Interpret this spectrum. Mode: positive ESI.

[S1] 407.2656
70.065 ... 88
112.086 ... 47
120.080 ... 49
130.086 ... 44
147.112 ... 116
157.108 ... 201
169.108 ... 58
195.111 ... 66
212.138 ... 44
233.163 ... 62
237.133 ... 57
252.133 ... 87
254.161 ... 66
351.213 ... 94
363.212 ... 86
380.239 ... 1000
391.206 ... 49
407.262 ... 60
By mass alone: 147.112 C6H15N2O2+, 70.065 C4H8N+. Ranked ion formulas (unconfirmed): C21H35N4O4+ (score 0.16, explains 88%). tR 657 s.

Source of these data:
Organism or sample type: Homo sapiens
MS platform: 6545 Q-TOF LC/MS
Study: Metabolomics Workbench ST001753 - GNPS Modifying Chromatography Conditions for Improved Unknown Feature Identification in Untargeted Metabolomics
